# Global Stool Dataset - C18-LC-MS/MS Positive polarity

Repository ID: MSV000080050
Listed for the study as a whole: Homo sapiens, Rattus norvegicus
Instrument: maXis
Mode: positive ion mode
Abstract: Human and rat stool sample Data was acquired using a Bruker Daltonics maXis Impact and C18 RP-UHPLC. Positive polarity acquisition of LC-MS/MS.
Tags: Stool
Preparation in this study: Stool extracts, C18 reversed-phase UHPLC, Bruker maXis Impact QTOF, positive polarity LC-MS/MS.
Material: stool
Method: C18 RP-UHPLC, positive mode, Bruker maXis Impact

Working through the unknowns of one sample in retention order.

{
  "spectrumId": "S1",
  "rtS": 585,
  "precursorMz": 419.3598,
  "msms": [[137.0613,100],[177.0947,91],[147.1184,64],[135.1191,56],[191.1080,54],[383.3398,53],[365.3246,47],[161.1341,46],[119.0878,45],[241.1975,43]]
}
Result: Losses from the precursor: 2 H2O to 383.3398. No confident formula. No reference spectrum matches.

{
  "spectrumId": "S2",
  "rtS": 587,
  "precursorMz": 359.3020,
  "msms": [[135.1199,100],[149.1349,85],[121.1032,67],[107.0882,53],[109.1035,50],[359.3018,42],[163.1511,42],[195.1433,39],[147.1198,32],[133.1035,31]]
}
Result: No confident formula. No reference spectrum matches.

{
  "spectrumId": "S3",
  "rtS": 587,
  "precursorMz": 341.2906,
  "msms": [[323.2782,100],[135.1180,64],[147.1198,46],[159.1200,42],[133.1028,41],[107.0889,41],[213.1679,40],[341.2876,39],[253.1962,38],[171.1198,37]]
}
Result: Losses from the precursor: H2O to 323.2782. No confident formula. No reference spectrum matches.

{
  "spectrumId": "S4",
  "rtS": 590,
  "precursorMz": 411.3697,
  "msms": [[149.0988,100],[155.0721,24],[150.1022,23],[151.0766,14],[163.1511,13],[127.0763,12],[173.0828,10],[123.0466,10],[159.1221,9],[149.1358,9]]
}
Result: Low-mass fragments fit 127.0763 C7H11O2+. No confident formula. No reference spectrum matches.

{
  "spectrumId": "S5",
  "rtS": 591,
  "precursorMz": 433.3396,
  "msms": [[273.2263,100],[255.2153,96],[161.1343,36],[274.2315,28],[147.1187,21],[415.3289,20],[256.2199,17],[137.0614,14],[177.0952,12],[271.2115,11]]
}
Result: Losses from the precursor: H2O to 415.3289. No confident formula. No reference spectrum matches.

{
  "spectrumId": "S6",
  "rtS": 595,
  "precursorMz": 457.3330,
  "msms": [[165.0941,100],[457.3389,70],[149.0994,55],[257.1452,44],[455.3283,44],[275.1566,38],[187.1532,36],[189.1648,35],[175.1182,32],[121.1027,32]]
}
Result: No confident formula. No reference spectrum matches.

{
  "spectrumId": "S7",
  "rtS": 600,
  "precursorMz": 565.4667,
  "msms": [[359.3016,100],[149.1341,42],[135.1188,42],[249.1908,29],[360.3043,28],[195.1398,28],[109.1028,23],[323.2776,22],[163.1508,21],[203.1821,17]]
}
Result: No confident formula. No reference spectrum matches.

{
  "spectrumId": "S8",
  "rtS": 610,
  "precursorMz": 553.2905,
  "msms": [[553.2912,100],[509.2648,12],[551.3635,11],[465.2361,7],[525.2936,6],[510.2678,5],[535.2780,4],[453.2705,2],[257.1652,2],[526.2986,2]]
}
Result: Losses from the precursor: H2O to 535.2780, CO to 525.2936. No confident formula. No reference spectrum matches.

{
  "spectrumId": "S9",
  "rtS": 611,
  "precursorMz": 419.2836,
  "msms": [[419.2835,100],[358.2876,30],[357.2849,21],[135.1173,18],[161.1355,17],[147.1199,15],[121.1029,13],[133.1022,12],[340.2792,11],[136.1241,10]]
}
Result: Low-mass fragments fit 135.1173 C10H15+. No confident formula. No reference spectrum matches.

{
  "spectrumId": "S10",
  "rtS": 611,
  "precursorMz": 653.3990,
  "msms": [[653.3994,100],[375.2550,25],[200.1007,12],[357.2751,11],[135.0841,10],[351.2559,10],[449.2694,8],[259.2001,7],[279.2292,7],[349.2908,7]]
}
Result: No confident formula. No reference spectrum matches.

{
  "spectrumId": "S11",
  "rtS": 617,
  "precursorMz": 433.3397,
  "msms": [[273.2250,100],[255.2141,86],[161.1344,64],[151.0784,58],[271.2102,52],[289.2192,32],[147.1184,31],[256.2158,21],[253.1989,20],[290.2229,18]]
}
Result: No confident formula. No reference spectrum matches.

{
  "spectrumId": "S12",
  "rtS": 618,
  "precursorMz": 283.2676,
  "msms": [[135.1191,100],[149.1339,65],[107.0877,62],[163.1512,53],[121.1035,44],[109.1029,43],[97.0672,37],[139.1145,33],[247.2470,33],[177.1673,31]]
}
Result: Losses from the precursor: 2 H2O to 247.2470. No confident formula. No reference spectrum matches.

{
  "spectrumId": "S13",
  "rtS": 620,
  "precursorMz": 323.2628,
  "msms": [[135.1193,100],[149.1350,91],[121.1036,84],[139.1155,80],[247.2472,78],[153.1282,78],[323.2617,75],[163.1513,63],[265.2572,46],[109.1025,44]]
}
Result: No confident formula. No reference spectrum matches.

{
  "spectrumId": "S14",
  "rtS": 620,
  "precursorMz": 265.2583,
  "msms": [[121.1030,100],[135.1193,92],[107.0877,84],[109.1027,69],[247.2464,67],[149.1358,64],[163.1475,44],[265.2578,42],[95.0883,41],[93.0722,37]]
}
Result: Losses from the precursor: H2O to 247.2464. No confident formula. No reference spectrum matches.

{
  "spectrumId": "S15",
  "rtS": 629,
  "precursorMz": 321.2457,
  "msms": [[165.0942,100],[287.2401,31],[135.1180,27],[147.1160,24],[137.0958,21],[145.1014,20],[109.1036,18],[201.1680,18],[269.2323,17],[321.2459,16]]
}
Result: Formula candidates: C17H37O3S+ (score 0.14, explains 59%). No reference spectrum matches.

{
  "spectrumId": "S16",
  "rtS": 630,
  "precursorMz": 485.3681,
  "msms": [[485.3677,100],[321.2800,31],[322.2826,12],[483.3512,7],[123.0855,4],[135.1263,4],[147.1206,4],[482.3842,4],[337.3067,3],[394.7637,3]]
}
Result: No confident formula. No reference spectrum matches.

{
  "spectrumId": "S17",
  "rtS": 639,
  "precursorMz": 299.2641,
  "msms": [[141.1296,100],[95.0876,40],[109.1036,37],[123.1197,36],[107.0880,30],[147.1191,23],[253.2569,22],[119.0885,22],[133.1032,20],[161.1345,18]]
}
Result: Losses from the precursor: CH2O2 to 253.2569. No confident formula. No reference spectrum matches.

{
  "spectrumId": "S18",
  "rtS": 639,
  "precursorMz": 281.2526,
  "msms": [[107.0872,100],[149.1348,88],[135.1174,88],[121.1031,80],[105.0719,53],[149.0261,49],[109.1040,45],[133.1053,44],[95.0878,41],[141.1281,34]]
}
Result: No confident formula. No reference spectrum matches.

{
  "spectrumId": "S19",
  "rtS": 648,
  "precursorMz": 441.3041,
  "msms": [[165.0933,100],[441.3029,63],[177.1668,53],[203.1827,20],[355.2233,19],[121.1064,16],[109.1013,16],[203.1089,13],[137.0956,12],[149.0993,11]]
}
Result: Low-mass fragments fit 109.1013 C8H13+. No confident formula. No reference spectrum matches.

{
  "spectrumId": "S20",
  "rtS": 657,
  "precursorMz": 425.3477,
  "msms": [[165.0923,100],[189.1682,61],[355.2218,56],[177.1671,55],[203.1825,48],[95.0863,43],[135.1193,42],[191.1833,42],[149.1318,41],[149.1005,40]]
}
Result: Low-mass fragments fit 149.1318 C11H17+, 95.0863 C7H11+. No confident formula. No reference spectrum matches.

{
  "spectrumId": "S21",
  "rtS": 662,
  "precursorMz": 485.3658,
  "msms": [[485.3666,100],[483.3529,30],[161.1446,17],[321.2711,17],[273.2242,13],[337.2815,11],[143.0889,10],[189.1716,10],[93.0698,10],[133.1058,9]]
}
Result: Low-mass fragments fit 93.0698 C7H9+. No confident formula. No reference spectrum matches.

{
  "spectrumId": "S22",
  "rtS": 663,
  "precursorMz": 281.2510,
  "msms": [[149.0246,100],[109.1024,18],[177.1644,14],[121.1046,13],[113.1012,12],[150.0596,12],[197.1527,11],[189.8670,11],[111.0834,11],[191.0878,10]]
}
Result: No confident formula. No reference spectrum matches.

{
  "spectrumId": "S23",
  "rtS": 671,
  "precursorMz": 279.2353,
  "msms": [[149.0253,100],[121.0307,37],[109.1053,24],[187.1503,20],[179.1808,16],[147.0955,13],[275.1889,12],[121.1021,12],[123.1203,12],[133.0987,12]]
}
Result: No confident formula. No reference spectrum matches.

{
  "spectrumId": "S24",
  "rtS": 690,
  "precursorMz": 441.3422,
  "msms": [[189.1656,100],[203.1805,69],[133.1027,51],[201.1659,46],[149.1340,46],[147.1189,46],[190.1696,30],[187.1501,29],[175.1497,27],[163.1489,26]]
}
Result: Low-mass fragments fit 163.1489 C12H19+. No confident formula. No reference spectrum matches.

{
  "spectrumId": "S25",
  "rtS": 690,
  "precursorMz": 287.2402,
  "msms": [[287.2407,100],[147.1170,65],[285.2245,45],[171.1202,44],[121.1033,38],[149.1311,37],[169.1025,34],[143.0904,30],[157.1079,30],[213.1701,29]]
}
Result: Formula candidates: C17H35OS+ (score 0.16, explains 56%). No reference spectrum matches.

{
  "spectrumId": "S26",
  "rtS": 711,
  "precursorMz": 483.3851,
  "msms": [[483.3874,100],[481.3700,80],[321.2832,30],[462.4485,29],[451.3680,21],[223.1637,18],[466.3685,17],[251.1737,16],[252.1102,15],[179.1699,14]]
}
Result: No confident formula. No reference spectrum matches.

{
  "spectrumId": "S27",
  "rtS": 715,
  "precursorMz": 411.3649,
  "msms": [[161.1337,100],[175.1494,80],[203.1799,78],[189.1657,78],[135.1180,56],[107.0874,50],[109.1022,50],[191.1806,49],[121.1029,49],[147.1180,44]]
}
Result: Ion formula probably C29H47O+. A better scan would help confirm this.

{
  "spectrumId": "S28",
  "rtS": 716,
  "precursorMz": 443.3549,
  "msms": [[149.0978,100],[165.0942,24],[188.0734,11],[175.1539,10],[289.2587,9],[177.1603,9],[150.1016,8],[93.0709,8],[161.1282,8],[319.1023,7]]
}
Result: Ion formula probably C29H47O3+. A better scan would help confirm this. Much of the strong signal is not assigned to this ion.

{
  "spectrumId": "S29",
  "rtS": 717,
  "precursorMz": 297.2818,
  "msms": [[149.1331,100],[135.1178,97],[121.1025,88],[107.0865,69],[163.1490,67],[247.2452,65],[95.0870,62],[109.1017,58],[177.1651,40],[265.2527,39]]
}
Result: Low-mass fragments fit 109.1017 C8H13+. No confident formula. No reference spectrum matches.

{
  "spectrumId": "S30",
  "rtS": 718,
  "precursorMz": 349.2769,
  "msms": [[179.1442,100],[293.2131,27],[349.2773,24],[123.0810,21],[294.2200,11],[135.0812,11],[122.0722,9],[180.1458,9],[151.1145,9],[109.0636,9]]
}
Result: Losses from the precursor: C4H8 to 293.2131. Low-mass fragments fit 135.0812 C9H11O+, 123.0810 C8H11O+. No confident formula. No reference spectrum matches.

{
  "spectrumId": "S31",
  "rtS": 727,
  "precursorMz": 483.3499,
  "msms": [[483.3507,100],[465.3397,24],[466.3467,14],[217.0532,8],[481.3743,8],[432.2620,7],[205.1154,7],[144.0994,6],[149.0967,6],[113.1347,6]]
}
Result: Losses from the precursor: H2O to 465.3397. Low-mass fragments fit 149.0967 C10H13O+. No confident formula. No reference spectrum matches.

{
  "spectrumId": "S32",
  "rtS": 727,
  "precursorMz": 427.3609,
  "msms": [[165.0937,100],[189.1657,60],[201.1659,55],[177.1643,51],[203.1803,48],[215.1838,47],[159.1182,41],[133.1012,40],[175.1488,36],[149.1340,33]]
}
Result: Low-mass fragments fit 133.1012 C10H13+. Formula candidates: C26H51O2S+ (score 0.10, explains 82%). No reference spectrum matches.

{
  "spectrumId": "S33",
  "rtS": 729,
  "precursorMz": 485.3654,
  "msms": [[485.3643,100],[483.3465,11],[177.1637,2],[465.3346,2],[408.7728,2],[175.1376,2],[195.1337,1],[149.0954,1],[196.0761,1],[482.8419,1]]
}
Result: No confident formula. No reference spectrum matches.

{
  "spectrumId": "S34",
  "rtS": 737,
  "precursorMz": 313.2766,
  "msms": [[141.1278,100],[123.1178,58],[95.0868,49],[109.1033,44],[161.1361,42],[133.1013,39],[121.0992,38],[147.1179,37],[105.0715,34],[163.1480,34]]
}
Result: Low-mass fragments fit 141.1278 C9H17O+, 123.1178 C9H15+. No confident formula. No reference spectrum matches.
